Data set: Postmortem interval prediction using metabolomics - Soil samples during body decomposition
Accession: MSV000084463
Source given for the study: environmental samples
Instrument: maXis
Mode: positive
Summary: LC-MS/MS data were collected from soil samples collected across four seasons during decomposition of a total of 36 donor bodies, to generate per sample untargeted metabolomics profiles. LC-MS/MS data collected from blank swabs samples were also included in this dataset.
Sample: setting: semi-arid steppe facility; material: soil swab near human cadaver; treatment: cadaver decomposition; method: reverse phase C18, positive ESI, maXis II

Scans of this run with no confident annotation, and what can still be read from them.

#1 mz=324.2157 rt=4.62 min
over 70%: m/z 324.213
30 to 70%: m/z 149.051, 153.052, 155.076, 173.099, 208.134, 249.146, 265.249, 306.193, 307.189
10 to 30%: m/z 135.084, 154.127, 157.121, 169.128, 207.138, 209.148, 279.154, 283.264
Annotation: Tentative composition C18H30NO4+.

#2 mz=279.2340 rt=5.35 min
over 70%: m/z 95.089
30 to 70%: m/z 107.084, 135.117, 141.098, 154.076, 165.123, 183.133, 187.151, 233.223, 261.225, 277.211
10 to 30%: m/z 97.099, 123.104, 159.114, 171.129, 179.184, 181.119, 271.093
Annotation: Precursor loses H2O to 261.225. Low-mass fragments fit 135.117 C10H15+.

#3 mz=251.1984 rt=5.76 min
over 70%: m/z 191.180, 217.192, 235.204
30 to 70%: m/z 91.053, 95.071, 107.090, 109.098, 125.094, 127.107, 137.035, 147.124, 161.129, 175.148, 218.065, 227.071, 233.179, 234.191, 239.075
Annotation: Tentative composition C16H27O2+. A better scan would help confirm this.

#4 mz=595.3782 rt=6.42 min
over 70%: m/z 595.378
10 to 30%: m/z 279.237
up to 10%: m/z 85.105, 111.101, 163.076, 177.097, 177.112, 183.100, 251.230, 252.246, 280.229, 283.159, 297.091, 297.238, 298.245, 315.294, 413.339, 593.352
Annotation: No confident match or formula.

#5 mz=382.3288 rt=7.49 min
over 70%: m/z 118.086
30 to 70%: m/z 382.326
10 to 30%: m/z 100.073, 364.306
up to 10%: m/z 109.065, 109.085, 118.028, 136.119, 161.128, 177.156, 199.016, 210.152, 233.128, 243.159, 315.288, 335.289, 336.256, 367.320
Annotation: Low-mass fragments fit 118.086 C5H12NO2+. Formula candidates: C23H44NO3+ (37% of fragment height).

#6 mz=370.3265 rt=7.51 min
over 70%: m/z 132.103 [C6H14NO2+]
10 to 30%: m/z 86.096 [C5H12N+], 133.094
up to 10%: m/z 83.081, 95.080, 116.041, 179.079, 255.198 [C15H27O3+], 259.230 [C15H31O3+], 263.233, 279.179, 323.983, 324.328 [C21H42NO+ (loss of CH2O2)], 325.308 [C21H41O2+ (loss of CH3NO)], 352.288, 368.141, 368.196, 368.358
Annotation: Ion C22H44NO3+, likely [M+H]+ of C22H43NO3; structure open. A better scan would help confirm this.
Structure candidates for C22H43NO3 [M+H]+, most likely first: Leu-C16:0, CCCCCCCCCCCCCCCC(=O)NC(CC(C)C)C(=O)O, p=0.26; N-Palmitoyl isoleucine, CCCCCCCCCCCCCCCC(=O)NC(C(=O)O)C(C)CC, p=0.05; not listed, p=0.69

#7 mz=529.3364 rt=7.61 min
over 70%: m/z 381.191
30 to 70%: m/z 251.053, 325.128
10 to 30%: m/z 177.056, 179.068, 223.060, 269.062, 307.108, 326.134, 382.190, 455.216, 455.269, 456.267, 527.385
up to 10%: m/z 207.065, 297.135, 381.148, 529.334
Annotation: Tentative composition C28H49O9+. Much of the strong signal is not assigned to this ion.

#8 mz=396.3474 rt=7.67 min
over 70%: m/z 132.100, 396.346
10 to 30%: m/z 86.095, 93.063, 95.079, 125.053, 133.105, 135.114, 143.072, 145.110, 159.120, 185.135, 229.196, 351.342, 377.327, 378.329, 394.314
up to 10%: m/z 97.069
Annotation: Tentative composition C24H46NO3+.

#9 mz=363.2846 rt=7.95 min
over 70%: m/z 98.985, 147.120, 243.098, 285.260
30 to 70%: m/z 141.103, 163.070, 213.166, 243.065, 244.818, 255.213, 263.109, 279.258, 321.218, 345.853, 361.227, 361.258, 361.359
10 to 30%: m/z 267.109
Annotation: Composition C21H40NaO3+; not identified further. Another ion of the same compound would help confirm this.

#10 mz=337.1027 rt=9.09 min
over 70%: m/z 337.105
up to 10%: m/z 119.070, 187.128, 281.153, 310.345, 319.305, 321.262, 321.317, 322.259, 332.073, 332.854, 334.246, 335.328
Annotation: Tentative composition C18H18NaO5+. Another ion of the same compound would help confirm this.

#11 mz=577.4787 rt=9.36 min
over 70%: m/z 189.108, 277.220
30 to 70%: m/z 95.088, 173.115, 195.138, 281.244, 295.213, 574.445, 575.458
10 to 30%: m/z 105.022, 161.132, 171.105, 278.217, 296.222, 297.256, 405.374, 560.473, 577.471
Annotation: Tentative composition C34H66NaO5+. Another ion of the same compound would help confirm this. Much of the strong signal is not assigned to this ion.

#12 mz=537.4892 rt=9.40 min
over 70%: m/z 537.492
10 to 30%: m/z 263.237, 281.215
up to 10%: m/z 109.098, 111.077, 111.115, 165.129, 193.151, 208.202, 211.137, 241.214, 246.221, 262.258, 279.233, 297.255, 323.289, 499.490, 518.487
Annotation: Low-mass fragments fit 111.115 C8H15+.

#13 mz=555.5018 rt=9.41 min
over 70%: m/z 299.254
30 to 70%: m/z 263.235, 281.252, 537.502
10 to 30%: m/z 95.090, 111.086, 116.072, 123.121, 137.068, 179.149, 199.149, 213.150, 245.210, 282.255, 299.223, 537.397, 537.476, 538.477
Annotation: Tentative composition C34H67O5+. A better scan would help confirm this. Much of the strong signal is not assigned to this ion.
